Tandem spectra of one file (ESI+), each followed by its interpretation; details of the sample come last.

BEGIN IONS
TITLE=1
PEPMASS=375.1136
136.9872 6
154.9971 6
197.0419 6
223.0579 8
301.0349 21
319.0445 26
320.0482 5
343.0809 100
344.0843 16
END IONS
[M+H]+ of C19H18O8; best candidate, uncertain: penifupyrone, COC(=O)c1cc(OC)cc(OC)c1C(=O)c1coc2c1OC(C)CC2=O. Likely class: Organooxygen compounds. (p = 0.56). RT = 432 s.
Possible structures for C19H18O8 [M+H]+ (probability): penifupyrone, COC(=O)c1cc(OC)cc(OC)c1C(=O)c1coc2c1OC(C)CC2=O: 56%; Pinophilone B, COC(=O)c1cc(OC)cc(OC)c1C(=O)c1coc2c(c1=O)OC(C)C2: 8%; CC=Cc1cc(O)c(C(=O)c2c(OC)cc(OC)cc2C(=O)OC)c(=O)o1: 5%; other: 31%
Peaks: 343.0809: C18H15O7+ (loss of CH4O); 319.0445: C15H11O8+ (loss of C4H8); 301.0349: C15H9O7+ (loss of C4H10O)

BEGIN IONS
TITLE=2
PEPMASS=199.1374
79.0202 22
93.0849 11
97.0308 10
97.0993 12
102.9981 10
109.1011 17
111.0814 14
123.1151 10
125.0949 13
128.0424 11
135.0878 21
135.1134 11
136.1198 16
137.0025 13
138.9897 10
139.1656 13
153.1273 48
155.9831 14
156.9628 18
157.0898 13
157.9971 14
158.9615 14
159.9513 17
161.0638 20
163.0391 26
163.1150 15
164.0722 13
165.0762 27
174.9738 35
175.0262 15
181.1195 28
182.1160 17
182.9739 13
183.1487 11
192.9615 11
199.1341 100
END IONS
Losses from the precursor: 2 H2O to 163.1150, C3H6 to 157.0898. No formula scored well. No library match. RT = 415 s

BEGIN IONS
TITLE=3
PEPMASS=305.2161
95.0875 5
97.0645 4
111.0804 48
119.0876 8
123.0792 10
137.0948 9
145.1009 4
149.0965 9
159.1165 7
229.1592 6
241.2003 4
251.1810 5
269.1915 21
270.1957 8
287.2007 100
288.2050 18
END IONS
Best ion formula, uncertain: C19H29O3+. (p = 0.80). RT = 412 s.
Peaks: 287.2007: C19H27O2+ (loss of H2O); 269.1915: C19H25O+ (loss of 2 H2O); 251.1810: C19H23+ (loss of 3 H2O); 229.1592: C16H21O+ (loss of C3H8O2); 159.1165: C12H15+; 149.0965: C10H13O+; 145.1009: C11H13+; 111.0804: C7H11O+; 97.0645: C6H9O+

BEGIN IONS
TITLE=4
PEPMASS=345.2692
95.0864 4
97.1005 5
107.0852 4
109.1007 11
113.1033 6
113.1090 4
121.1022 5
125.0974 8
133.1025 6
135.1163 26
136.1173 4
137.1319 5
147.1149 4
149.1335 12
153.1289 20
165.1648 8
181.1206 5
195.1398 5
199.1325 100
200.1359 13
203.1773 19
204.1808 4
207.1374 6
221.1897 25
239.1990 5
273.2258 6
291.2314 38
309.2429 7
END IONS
Low-mass fragments fit 165.1648 C12H21+, 153.1289 C10H17O+, 133.1025 C10H13+, 125.0974 C8H13O+. No formula scored well. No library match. RT = 414 s

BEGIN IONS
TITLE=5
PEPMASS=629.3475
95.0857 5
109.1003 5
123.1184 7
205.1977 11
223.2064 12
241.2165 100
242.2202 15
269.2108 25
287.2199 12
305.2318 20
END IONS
Low-mass fragments fit 123.1184 C9H15+, 95.0857 C7H11+. No formula scored well. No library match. RT = 389 s

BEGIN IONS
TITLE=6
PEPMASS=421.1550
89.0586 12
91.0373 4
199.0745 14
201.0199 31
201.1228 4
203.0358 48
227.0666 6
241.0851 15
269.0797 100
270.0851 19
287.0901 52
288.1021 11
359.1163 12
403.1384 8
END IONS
Best ion formula, uncertain: C21H25O9+. A better scan would help confirm this. (p = 0.70). RT = 390 s.
Peaks: 403.1384: C21H23O8+ (loss of H2O); 287.0901: C16H15O5+; 269.0797: C16H13O4+; 241.0851: C15H13O3+; 203.0358: C11H7O4+; 199.0745: C13H11O2+; 89.0586: C4H9O2+

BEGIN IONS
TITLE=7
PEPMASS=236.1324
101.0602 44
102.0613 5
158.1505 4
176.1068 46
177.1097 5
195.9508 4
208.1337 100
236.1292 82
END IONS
Best ion formula, uncertain: C13H18NO3+. (p = 0.90). RT = 424 s.
Peaks: 236.1292: C13H18NO3+ precursor; 208.1337: C12H18NO2+ (loss of CO); 176.1068: C11H14NO+ (loss of C2H4O2); 101.0602: C5H9O2+

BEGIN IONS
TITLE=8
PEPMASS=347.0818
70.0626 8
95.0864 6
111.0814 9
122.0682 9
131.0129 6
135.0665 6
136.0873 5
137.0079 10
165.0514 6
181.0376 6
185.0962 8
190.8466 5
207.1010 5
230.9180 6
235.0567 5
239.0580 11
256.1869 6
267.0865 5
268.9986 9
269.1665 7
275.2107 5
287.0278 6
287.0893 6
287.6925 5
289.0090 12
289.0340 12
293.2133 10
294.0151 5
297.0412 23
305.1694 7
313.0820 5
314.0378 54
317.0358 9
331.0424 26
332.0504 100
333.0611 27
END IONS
Low-mass fragments fit 111.0814 C7H11O+, 95.0864 C7H11+. No formula scored well. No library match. RT = 390 s

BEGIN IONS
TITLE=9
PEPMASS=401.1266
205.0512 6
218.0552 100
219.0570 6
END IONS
Best ion formula, uncertain: C19H22NaO8+. A better scan would help confirm this. (p = 0.84). RT = 406 s.
Peaks: 205.0512: C11H9O4+

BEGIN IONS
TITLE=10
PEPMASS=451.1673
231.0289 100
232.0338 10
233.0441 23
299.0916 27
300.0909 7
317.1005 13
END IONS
Candidate ion formulas, none certain: C20H27N4O6S+ 0.12. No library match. RT = 397 s

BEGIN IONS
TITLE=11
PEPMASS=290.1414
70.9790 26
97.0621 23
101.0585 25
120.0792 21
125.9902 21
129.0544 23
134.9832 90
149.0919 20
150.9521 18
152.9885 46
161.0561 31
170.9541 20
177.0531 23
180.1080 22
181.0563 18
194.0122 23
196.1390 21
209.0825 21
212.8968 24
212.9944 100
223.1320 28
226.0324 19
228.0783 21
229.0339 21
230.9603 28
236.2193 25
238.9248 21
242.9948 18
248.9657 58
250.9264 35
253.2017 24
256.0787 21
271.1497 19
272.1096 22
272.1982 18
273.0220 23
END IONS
Low-mass fragments fit 149.0919 C5H13N2O3+. No formula scored well. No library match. RT = 425 s

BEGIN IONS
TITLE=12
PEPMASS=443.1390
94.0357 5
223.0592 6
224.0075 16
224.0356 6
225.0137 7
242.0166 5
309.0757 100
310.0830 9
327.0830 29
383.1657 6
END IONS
Candidate ion formulas, none certain: C22H24N2O6P+ 0.23. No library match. RT = 390 s

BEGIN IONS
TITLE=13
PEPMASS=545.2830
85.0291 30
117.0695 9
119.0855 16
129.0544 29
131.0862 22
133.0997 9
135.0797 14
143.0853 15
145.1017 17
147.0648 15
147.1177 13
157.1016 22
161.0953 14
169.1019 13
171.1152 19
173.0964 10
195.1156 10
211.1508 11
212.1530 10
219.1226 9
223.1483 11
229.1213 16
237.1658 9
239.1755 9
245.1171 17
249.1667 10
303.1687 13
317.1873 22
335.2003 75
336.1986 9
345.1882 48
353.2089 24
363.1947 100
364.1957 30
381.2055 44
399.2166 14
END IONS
Low-mass fragments fit 169.1019 C13H13+, 157.1016 C12H13+, 147.1177 C11H15+, 145.1017 C11H13+, 131.0862 C10H11+, 119.0855 C9H11+, 85.0291 C4H5O2+. No formula scored well. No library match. RT = 396 s

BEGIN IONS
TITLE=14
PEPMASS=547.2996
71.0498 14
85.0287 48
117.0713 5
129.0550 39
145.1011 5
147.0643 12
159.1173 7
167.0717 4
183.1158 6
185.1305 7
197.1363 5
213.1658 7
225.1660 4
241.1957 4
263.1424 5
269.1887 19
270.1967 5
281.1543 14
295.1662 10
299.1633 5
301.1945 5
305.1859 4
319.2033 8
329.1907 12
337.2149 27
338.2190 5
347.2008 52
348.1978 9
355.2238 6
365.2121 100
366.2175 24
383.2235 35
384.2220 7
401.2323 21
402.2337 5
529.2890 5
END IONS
Low-mass fragments fit 159.1173 C12H15+, 117.0713 C9H9+, 85.0287 C4H5O2+. No formula scored well. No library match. RT = 400 s

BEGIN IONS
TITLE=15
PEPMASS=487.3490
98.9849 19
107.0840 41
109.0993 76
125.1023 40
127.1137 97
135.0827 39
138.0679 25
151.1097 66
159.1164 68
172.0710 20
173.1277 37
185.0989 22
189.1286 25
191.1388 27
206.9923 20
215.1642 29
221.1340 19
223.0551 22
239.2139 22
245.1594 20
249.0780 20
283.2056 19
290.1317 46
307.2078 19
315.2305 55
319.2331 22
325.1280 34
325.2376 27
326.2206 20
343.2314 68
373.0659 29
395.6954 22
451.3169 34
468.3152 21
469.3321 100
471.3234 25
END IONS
Best ion formula, uncertain: C30H47O5+. A better scan would help confirm this. RT = 424 s

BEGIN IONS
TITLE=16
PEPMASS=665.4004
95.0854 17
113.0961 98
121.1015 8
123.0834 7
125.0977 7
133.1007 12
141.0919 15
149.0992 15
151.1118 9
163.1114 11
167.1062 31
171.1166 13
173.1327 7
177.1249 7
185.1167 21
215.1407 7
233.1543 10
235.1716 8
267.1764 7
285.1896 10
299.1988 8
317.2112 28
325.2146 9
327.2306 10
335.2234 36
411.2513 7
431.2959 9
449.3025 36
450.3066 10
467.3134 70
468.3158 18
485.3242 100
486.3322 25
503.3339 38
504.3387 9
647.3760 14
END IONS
Low-mass fragments fit 173.1327 C13H17+, 125.0977 C8H13O+, 121.1015 C9H13+, 95.0854 C7H11+. No formula scored well. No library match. RT = 429 s

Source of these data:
Acquired on: Maxis II HD Bruker q-TOF
Material: NIH natural products library plate 15
Method: filtering window 3 Da
Dataset: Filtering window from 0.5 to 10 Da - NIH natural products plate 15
